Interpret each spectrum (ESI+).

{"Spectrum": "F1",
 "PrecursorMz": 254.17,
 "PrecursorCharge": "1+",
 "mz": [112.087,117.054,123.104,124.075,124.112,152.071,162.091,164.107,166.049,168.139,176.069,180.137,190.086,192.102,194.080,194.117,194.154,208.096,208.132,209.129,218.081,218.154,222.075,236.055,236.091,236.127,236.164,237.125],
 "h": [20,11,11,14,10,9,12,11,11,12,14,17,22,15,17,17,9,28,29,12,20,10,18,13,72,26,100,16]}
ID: Small ions: 124.112 C8H14N+, 112.087 C5H10N3+. Elutes at 137 s.

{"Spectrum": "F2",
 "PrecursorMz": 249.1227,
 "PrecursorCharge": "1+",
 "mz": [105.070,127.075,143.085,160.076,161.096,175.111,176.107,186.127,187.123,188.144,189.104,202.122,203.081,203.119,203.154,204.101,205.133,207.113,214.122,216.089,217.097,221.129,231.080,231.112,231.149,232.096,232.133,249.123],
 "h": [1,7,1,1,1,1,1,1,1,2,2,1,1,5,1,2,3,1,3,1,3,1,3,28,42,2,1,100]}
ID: Small ions: 127.075 C7H11O2+. Elutes at 145 s.

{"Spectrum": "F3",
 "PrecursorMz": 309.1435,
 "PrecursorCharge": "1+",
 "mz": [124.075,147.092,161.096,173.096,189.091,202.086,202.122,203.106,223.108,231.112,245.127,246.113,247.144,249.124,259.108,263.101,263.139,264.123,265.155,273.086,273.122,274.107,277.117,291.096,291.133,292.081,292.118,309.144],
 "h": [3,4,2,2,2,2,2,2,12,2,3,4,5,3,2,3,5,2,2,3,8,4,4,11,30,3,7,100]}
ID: Small ions: 147.092 C9H11N2+, 124.075 C7H10NO+. Elutes at 148 s.

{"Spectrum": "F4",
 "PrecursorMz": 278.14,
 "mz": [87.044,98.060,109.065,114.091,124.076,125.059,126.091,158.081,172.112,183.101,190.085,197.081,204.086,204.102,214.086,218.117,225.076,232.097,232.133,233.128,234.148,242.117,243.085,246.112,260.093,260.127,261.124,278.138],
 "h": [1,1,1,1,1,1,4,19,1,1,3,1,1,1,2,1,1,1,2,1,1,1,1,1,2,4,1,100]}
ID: Small ions: 172.112 C12H14N+, 158.081 C7H12NO3+, 126.091 C7H12NO+, 124.076 C7H10NO+, 98.060 C5H8NO+. Elutes at 139 s.

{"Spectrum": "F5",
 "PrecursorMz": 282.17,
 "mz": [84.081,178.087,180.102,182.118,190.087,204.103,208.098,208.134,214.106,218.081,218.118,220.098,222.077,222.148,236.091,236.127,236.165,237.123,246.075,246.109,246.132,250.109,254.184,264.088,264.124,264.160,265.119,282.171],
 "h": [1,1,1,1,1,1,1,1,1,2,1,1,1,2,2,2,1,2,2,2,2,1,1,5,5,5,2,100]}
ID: Small ions: 84.081 C5H10N+. Possible markers: 84.081 (lysine or pipecolate immonium). Elutes at 140 s.

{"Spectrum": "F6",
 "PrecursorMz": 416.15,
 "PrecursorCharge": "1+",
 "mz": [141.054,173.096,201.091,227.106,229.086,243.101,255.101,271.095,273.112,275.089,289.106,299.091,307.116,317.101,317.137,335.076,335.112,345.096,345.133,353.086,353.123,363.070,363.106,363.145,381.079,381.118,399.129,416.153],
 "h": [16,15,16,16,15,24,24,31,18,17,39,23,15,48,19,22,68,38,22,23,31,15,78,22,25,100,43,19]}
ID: Small ions: 141.054 C7H9O3+. Elutes at 145 s.

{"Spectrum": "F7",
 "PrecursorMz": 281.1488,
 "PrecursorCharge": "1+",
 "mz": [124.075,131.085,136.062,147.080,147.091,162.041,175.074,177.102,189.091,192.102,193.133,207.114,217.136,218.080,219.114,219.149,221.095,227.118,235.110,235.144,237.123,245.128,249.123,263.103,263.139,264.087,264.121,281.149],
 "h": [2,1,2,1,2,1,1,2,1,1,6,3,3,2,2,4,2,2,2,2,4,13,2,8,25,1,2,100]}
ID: Small ions: 147.091 C9H11N2+, 136.062 C5H6N5+. Elutes at 139 s.

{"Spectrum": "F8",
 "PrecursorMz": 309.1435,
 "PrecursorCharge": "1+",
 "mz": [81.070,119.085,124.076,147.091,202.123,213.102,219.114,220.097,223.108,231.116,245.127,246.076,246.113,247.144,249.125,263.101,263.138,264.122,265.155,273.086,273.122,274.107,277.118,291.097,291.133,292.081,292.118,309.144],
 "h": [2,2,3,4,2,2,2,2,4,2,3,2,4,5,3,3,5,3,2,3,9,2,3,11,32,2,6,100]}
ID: Small ions: 147.091 C9H11N2+, 124.076 C7H10NO+, 119.085 C9H11+, 81.070 C6H9+. Elutes at 142 s.

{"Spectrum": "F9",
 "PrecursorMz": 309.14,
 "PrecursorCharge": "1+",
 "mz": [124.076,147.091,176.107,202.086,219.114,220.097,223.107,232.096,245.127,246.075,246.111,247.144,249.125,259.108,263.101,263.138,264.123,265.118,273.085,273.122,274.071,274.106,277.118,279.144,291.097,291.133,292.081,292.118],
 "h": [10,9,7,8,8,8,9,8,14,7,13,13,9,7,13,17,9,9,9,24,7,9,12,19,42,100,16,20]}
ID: Small ions: 147.091 C9H11N2+, 124.076 C7H10NO+. Elutes at 136 s.

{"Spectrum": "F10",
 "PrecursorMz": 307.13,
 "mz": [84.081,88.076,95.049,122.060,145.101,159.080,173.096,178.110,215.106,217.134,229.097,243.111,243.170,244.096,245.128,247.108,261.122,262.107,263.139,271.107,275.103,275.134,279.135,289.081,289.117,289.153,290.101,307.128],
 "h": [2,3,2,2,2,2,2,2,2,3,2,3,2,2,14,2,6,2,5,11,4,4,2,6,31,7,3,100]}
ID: Small ions: 122.060 C7H8NO+, 95.049 C6H7O+, 88.076 C4H10NO+, 84.081 C5H10N+. Elutes at 146 s.

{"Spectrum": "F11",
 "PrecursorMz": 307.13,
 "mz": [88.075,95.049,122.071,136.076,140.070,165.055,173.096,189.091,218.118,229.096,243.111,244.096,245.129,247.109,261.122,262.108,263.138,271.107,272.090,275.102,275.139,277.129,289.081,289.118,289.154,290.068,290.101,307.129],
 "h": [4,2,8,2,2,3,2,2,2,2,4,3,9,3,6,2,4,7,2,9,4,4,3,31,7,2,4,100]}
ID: Small ions: 140.070 C7H10NO2+, 136.076 C8H10NO+, 122.071 C6H8N3+, 95.049 C6H7O+, 88.075 C4H10NO+. Elutes at 140 s.

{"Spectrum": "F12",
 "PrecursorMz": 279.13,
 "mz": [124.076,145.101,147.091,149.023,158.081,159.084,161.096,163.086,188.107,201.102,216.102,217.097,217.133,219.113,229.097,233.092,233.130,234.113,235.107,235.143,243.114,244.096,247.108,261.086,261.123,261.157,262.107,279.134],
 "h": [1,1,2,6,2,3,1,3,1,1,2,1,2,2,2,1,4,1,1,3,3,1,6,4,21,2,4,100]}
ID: Small ions: 158.081 C7H12NO3+, 124.076 C7H10NO+. Elutes at 142 s.

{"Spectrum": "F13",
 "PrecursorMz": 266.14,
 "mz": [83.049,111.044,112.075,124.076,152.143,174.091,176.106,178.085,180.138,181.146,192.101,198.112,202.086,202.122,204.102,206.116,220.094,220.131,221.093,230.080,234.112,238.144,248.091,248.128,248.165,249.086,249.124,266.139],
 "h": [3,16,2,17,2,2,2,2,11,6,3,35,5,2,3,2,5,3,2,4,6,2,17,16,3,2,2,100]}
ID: Small ions: 152.143 C10H18N+, 124.076 C7H10NO+, 112.075 C6H10NO+, 111.044 C6H7O2+, 83.049 C5H7O+. Elutes at 145 s.

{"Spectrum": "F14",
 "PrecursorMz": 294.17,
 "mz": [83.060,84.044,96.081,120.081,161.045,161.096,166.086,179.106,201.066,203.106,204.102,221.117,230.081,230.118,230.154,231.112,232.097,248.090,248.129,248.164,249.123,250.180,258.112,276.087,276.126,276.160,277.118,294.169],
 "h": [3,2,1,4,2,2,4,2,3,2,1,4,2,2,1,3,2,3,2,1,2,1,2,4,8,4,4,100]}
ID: Small ions: 120.081 C8H10N+, 96.081 C6H10N+, 84.044 C4H6NO+, 83.060 C4H7N2+. Possible markers: 120.081 (phenylalanine immonium), 84.044 (glutamate or glutamine fragment). Elutes at 148 s.

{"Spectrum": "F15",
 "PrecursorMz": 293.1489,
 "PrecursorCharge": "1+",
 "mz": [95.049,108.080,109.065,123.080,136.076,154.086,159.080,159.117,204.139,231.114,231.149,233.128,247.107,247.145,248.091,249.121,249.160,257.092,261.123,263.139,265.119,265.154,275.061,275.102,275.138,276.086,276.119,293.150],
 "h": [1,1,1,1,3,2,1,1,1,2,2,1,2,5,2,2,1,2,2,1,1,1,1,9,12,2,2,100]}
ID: Small ions: 159.117 C12H15+, 154.086 C8H12NO2+, 136.076 C8H10NO+, 109.065 C7H9O+, 108.080 C7H10N+, 95.049 C6H7O+. Possible markers: 136.076 (tyrosine immonium). Elutes at 139 s.
